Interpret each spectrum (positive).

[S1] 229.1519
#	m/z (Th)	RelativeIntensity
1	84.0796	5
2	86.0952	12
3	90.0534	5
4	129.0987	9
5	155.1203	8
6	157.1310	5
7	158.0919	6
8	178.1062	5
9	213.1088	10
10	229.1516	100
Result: Tentative composition C11H21N2O3+. A better scan would help confirm this. Retention 1.6 min.

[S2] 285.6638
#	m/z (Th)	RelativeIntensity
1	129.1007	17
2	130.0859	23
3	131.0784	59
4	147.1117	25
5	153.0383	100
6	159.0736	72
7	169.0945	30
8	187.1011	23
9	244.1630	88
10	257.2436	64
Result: Formula: undetermined. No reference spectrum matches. Retention 1.6 min.

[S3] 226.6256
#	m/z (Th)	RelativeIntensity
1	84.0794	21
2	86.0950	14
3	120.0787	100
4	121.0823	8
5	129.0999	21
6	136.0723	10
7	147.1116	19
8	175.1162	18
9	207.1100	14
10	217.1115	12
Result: Formula: undetermined. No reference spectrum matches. Retention 1.6 min.

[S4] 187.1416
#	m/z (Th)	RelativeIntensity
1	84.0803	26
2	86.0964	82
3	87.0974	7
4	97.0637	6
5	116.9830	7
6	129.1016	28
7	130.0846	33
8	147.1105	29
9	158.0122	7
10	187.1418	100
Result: Tentative composition C9H19N2O2+. A better scan would help confirm this. Estimated probability 0.89. Retention 1.6 min.
Assigned peaks: m/z 187.1418 precursor | m/z 147.1105 C6H15N2O2+ loss of C3H4 | m/z 130.0846 C6H12NO2+ loss of C3H7N | m/z 129.1016 C6H13N2O+ loss of C3H6O | m/z 97.0637 C6H9O+ loss of C3H10N2O | m/z 86.0964 C5H12N+ | m/z 84.0803 C5H10N+

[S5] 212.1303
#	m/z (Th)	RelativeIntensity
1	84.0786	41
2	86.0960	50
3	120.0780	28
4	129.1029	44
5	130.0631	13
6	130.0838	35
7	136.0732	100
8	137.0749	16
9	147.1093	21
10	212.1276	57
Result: Formula: undetermined. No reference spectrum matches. Retention 1.7 min.

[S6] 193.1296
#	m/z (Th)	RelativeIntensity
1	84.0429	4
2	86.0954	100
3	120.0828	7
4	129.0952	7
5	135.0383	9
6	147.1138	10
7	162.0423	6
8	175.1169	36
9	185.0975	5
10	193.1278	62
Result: Losses from the precursor: H2O to 175.1169. Fragments with one fitting formula: 86.0954 C5H12N+. Possible markers: 86.0954 (leucine or isoleucine immonium). Candidate ion formulas, none certain: C6H17N4O3+ (50% of fragment height). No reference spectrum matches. Retention 1.7 min.

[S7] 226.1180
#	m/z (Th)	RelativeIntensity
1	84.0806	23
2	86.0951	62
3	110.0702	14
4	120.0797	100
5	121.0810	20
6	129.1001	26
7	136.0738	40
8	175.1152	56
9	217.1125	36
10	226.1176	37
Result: Fragments with one fitting formula: 120.0797 C8H10N+, 86.0951 C5H12N+, 84.0806 C5H10N+. Possible markers: 120.0797 (phenylalanine immonium), 86.0951 (leucine or isoleucine immonium), 84.0806 (lysine or pipecolate immonium). Formula: undetermined. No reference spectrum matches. Retention 1.7 min.

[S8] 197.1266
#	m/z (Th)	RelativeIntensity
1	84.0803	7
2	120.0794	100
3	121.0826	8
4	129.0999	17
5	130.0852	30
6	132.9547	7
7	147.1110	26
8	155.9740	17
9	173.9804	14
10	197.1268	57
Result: Fragments with one fitting formula: 84.0803 C5H10N+. Candidate ion formulas, none certain: C10H17N2O2+ (58% of fragment height). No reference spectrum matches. Retention 1.7 min.

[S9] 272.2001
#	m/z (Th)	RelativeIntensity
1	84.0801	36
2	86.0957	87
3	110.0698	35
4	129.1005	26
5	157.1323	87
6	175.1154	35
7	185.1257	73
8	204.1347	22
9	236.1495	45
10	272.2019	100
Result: Fragments with one fitting formula: 86.0957 C5H12N+, 84.0801 C5H10N+. Possible markers: 86.0957 (leucine or isoleucine immonium), 84.0801 (lysine or pipecolate immonium). Formula: undetermined. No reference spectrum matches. Retention 1.7 min.

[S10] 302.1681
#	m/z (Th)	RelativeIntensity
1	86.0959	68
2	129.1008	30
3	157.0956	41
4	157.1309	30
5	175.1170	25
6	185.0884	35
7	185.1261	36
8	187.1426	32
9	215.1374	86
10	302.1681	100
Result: Ion C13H24N3O5+, likely [M+H]+ of C13H23N3O5; structure open. Estimated probability 0.86. Retention 1.7 min.
Assigned peaks: m/z 302.1681 precursor | m/z 215.1374 C10H19N2O3+ loss of C3H5NO2 | m/z 187.1426 C9H19N2O2+ | m/z 185.1261 C9H17N2O2+ | m/z 157.1309 C8H17N2O+ | m/z 157.0956 C7H13N2O2+ | m/z 129.1008 C6H13N2O+ | m/z 86.0959 C5H12N+

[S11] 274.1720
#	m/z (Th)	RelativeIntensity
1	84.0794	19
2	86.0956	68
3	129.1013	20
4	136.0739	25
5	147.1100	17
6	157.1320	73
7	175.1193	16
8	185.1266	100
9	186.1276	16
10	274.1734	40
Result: Ion C12H24N3O4+, likely [M+H]+ of C12H23N3O4; structure open. Estimated probability 0.88. Retention 1.7 min.
Assigned peaks: m/z 185.1266 C9H17N2O2+ loss of C3H7NO2 | m/z 157.1320 C8H17N2O+ | m/z 147.1100 C6H15N2O2+ | m/z 136.0739 C8H10NO+ | m/z 129.1013 C6H13N2O+ | m/z 86.0956 C5H12N+ | m/z 84.0794 C5H10N+

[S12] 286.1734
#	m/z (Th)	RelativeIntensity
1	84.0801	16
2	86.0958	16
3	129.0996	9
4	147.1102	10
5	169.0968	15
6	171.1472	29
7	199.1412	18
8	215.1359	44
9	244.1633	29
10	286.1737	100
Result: Ion C13H24N3O4+, likely [M+H]+ of C13H23N3O4; structure open. Estimated probability 0.75. Retention 1.7 min.
Candidates for C13H23N3O4 [M+H]+, with the chance of each: Ala-Pro-Val, CC(N)C(=O)N1CCCC1C(=O)NC(C(=O)O)C(C)C 24% | something else 76%
Assigned peaks: m/z 286.1737 precursor | m/z 244.1633 C11H22N3O3+ loss of C2H2O | m/z 215.1359 C10H19N2O3+ loss of C3H5NO | m/z 199.1412 C10H19N2O2+ loss of C3H5NO2 | m/z 171.1472 C9H19N2O+ | m/z 169.0968 C8H13N2O2+ | m/z 147.1102 C6H15N2O2+ | m/z 129.0996 C6H13N2O+ | m/z 86.0958 C5H12N+ | m/z 84.0801 C5H10N+

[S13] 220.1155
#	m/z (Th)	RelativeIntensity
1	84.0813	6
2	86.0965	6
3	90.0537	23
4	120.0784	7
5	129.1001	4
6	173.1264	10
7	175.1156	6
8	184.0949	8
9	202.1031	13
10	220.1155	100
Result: [M+H]+ of C9H17NO5; best candidate, uncertain: pantothenic acid, CC(C)(CO)C(O)C(=O)NCCC(=O)O. Estimated probability 0.56. Retention 1.7 min.
Candidates for C9H17NO5 [M+H]+, with the chance of each: pantothenic acid, CC(C)(CO)C(O)C(=O)NCCC(=O)O 56% | something else 44%
Assigned peaks: m/z 220.1155 precursor | m/z 184.0949 C9H14NO3+ loss of 2 H2O | m/z 120.0784 C8H10N+ | m/z 90.0537 C3H8NO2+ | m/z 86.0965 C5H12N+ | m/z 84.0813 C5H10N+

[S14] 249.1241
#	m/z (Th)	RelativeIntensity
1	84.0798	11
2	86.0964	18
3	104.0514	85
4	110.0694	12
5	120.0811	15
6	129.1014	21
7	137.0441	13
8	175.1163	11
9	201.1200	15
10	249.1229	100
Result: Tentatively met-val, CSCCC(N)C(=O)NC(C(=O)O)C(C)C or a related isomer (C10H20N2O3S, [M+H]+). Estimated probability 0.53. Retention 1.7 min.
Candidates for C10H20N2O3S [M+H]+, with the chance of each: met-val, CSCCC(N)C(=O)NC(C(=O)O)C(C)C 53% | something else 47%
Assigned peaks: m/z 249.1229 precursor | m/z 201.1200 C9H17N2O3+ loss of CH4S | m/z 129.1014 C6H13N2O+ | m/z 120.0811 C8H10N+ | m/z 104.0514 C4H10NS+ | m/z 86.0964 C5H12N+ | m/z 84.0798 C5H10N+

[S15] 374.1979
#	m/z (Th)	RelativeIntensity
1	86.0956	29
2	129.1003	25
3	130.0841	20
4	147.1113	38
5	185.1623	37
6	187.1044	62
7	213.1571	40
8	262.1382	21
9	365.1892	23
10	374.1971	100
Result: Fragments with one fitting formula: 86.0956 C5H12N+. Possible markers: 86.0956 (leucine or isoleucine immonium). Formula: undetermined. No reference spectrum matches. Retention 1.8 min.

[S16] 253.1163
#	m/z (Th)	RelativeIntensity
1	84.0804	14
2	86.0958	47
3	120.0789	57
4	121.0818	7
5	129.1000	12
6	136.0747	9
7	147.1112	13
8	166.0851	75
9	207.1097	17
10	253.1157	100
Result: [M+H]+ of C12H16N2O4; probably Ser-phe, NC(CO)C(=O)NC(Cc1ccccc1)C(=O)O or a near isomer. Likely class: Carboxylic acids and derivatives. Estimated probability 0.73. Retention 1.8 min.
Candidates for C12H16N2O4 [M+H]+, with the chance of each: Ser-phe, NC(CO)C(=O)NC(Cc1ccccc1)C(=O)O 73% | something else 27%
Assigned peaks: m/z 253.1157 precursor | m/z 207.1097 C11H15N2O2+ loss of CH2O2 | m/z 166.0851 C9H12NO2+ loss of C3H5NO2 | m/z 136.0747 C8H10NO+ | m/z 129.1000 C6H13N2O+ | m/z 120.0789 C8H10N+ | m/z 86.0958 C5H12N+ | m/z 84.0804 C5H10N+

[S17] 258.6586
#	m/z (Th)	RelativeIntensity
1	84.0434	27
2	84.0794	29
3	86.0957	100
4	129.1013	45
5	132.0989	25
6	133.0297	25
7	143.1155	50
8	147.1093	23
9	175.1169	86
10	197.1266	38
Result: Formula: undetermined. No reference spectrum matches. Retention 1.8 min.

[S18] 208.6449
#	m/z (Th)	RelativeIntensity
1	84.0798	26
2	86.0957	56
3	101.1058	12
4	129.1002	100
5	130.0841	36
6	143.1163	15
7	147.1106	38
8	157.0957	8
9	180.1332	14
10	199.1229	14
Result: Formula: undetermined. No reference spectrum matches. Retention 1.8 min.

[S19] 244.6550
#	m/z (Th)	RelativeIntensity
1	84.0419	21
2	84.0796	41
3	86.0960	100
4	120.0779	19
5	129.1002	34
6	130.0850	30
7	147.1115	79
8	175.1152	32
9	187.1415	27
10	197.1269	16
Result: Formula: undetermined. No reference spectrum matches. Retention 1.8 min.

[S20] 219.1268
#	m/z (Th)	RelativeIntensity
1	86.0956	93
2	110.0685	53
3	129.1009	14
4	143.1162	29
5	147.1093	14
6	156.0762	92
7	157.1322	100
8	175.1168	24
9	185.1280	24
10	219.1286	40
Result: The ion at 110.0685 would be the monomer if this is a proton-bound dimer. Fragments with one fitting formula: 86.0956 C5H12N+. Possible markers: 86.0956 (leucine or isoleucine immonium). Formula: undetermined. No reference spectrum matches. Retention 1.8 min.

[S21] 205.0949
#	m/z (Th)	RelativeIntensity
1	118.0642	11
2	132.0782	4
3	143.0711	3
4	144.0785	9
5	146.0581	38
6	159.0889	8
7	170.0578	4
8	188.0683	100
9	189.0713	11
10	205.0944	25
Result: Likely Tryptophan, NC(Cc1c[nH]c2ccccc12)C(=O)O (C11H12N2O2, [M+H]+). Likely class: Indoles and derivatives. Estimated probability 0.84. Retention 1.8 min.
Candidates for C11H12N2O2 [M+H]+, with the chance of each: Tryptophan, NC(Cc1c[nH]c2ccccc12)C(=O)O 84% | something else 16%
Assigned peaks: m/z 205.0944 precursor | m/z 188.0683 C11H10NO2+ loss of NH3 | m/z 170.0578 C11H8NO+ loss of H2O + NH3 | m/z 159.0889 C10H11N2+ tryptophan immonium | m/z 146.0581 C9H8NO+ loss of C2H5NO | m/z 144.0785 C10H10N+ loss of CH3NO2 | m/z 132.0782 C9H10N+ loss of C2H3NO2 | m/z 118.0642 C8H8N+ loss of C3H5NO2

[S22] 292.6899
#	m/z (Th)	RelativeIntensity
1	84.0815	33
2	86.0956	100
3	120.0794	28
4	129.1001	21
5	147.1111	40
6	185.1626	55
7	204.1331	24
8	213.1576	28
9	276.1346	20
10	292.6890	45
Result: Fragments with one fitting formula: 86.0956 C5H12N+, 84.0815 C5H10N+. Possible markers: 86.0956 (leucine or isoleucine immonium), 84.0815 (lysine or pipecolate immonium). Formula: undetermined. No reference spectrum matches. Retention 1.9 min.

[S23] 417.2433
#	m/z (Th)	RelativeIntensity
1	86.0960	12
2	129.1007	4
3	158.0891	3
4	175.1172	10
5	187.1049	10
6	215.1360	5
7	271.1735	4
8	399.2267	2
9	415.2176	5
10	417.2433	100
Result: Ion C17H33N6O6+, likely [M+H]+ of C17H32N6O6; structure open. Likely class: Polypeptides. Estimated probability 0.76. Retention 1.9 min.
Candidates for C17H32N6O6 [M+H]+, with the chance of each: glutamylleucylarginine, CC(C)CC(NC(=O)C(N)CCC(=O)O)C(=O)NC(CCCN=C(N)N)C(=O)O 8% | CC(C)CC(NC(=O)CCC(N)C(=O)O)C(=O)NC(CCCN=C(N)N)C(=O)O 4% | CC(=O)OCC(N)C(=O)NC(CC(C)C)C(=O)NC(CCCN=C(N)N)C(=O)O (in silico) 3% | something else 85%
Assigned peaks: m/z 417.2433 precursor | m/z 271.1735 C12H23N4O3+ | m/z 215.1360 C10H19N2O3+ | m/z 187.1049 C8H15N2O3+ | m/z 175.1172 C6H15N4O2+ | m/z 129.1007 C6H13N2O+ | m/z 86.0960 C5H12N+

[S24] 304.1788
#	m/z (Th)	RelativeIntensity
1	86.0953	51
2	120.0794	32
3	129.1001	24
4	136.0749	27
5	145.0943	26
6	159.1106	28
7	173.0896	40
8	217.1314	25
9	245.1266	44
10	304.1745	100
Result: Tentative composition C15H22N5O2+. A better scan would help confirm this. Estimated probability 0.64. Retention 1.9 min.
Candidates for C15H21N5O2 [M+H]+, with the chance of each: N=C(N)NCCCC1NC(=O)C(Cc2ccccc2)NC1=O 40% | something else 60%
Assigned peaks: m/z 304.1745 precursor | m/z 245.1266 C14H17N2O2+ loss of CH5N3 | m/z 217.1314 C13H17N2O+ loss of C2H5N3O | m/z 159.1106 C7H15N2O2+ | m/z 136.0749 C8H10NO+ | m/z 129.1001 C6H13N2O+ | m/z 120.0794 C8H10N+ | m/z 86.0953 C5H12N+

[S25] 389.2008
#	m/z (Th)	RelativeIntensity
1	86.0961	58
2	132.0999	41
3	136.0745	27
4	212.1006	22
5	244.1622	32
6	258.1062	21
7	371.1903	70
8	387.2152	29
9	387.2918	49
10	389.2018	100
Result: Ion C16H29N4O7+, likely [M+H]+ of C16H28N4O7; structure open. Estimated probability 0.74. Retention 1.9 min.
Assigned peaks: m/z 389.2018 precursor | m/z 371.1903 C16H27N4O6+ loss of H2O | m/z 258.1062 C10H16N3O5+ | m/z 244.1622 C11H22N3O3+ | m/z 212.1006 C9H14N3O3+ | m/z 136.0745 C8H10NO+ | m/z 132.0999 C6H14NO2+ | m/z 86.0961 C5H12N+

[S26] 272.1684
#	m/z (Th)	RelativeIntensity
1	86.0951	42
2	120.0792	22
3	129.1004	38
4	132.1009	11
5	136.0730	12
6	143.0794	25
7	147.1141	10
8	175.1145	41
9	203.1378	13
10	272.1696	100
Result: Tentative composition C11H22N5O3+. A better scan would help confirm this. Estimated probability 0.70. Retention 1.9 min.
Assigned peaks: m/z 272.1696 precursor | m/z 203.1378 C9H19N2O3+ loss of C2H3N3 | m/z 143.0794 C6H11N2O2+ | m/z 132.1009 C6H14NO2+ | m/z 129.1004 C6H13N2O+ | m/z 120.0792 C8H10N+ | m/z 86.0951 C5H12N+

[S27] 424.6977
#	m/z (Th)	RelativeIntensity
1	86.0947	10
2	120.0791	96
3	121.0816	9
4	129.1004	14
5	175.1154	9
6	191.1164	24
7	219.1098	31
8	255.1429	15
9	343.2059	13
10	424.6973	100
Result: Fragments with one fitting formula: 86.0947 C5H12N+. Formula: undetermined. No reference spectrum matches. Retention 1.9 min.

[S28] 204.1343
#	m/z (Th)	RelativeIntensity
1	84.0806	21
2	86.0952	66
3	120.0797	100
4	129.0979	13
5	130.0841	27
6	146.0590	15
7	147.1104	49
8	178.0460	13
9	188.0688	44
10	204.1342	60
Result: Fragments with one fitting formula: 86.0952 C5H12N+, 84.0806 C5H10N+. Possible markers: 86.0952 (leucine or isoleucine immonium), 84.0806 (lysine or pipecolate immonium). Candidate ion formulas, none certain: C8H18N3O3+ (51% of fragment height). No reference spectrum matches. Retention 1.9 min.

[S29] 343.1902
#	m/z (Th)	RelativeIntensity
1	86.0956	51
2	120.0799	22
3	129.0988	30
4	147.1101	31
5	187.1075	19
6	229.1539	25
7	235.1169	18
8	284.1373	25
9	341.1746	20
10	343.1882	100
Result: Fragments with one fitting formula: 147.1101 C6H15N2O2+, 120.0799 C8H10N+, 86.0956 C5H12N+. Possible markers: 120.0799 (phenylalanine immonium), 86.0956 (leucine or isoleucine immonium). Formula: undetermined. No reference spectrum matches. Retention 1.9 min.

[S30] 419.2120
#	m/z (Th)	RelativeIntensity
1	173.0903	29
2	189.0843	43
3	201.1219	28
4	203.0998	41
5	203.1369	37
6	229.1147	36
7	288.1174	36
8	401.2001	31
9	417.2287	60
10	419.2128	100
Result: Tentative composition C17H31N4O8+. Estimated probability 0.70. Retention 2.0 min.
Assigned peaks: m/z 419.2128 precursor | m/z 401.2001 C17H29N4O7+ loss of H2O | m/z 229.1147 C10H17N2O4+ | m/z 203.1369 C9H19N2O3+ | m/z 203.0998 C8H15N2O4+ | m/z 201.1219 C9H17N2O3+ | m/z 189.0843 C7H13N2O4+ | m/z 173.0903 C7H13N2O3+

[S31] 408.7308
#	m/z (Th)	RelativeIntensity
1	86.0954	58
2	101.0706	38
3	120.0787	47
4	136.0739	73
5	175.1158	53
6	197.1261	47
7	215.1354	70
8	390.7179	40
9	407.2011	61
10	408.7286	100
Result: Losses from the precursor: H2O to 390.7179. Fragments with one fitting formula: 101.0706 C4H9N2O+, 86.0954 C5H12N+. Possible markers: 86.0954 (leucine or isoleucine immonium). Formula: undetermined. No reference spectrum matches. Retention 2.0 min.

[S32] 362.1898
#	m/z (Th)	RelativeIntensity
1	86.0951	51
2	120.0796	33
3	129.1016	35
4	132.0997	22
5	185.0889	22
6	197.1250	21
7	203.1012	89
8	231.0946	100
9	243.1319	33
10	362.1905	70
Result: Ion C15H28N3O7+, likely [M+H]+ of C15H27N3O7; structure open. Estimated probability 0.85. Retention 2.0 min.
Assigned peaks: m/z 362.1905 precursor | m/z 243.1319 C11H19N2O4+ | m/z 231.0946 C9H15N2O5+ | m/z 203.1012 C8H15N2O4+ | m/z 197.1250 C10H17N2O2+ | m/z 185.0889 C8H13N2O3+ | m/z 132.0997 C6H14NO2+ | m/z 129.1016 C6H13N2O+ | m/z 120.0796 C8H10N+ | m/z 86.0951 C5H12N+

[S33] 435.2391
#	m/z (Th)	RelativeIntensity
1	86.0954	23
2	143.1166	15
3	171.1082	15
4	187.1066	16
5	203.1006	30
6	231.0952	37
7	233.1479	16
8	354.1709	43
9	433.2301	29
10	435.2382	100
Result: Fragments with one fitting formula: 86.0954 C5H12N+. Possible markers: 86.0954 (leucine or isoleucine immonium). Formula: undetermined. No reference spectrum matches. Retention 2.0 min.

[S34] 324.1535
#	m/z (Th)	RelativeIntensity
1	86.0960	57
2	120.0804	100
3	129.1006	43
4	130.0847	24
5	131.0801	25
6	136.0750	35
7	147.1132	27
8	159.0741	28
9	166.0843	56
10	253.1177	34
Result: Ion C15H22N3O5+, likely [M+H]+ of C15H21N3O5; structure open. Estimated probability 0.85. Retention 2.0 min.
Assigned peaks: m/z 253.1177 C12H17N2O4+ loss of C3H5NO | m/z 166.0843 C9H12NO2+ | m/z 159.0741 C6H11N2O3+ | m/z 136.0750 C8H10NO+ | m/z 131.0801 C5H11N2O2+ | m/z 130.0847 C6H12NO2+ | m/z 129.1006 C6H13N2O+ | m/z 120.0804 C8H10N+ | m/z 86.0960 C5H12N+

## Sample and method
Organism: Mus musculus
Instrument: maXis
Sample metadata: time: 6 months; strain: C57Bl/6; material: feces; antibiotics: none; genotype: wild type; method: reverse phase C18, ESI positive, maXis Impact HD; treatment: high-fat diet; health: obese only; extract: ethanol-water (9:1)
Project: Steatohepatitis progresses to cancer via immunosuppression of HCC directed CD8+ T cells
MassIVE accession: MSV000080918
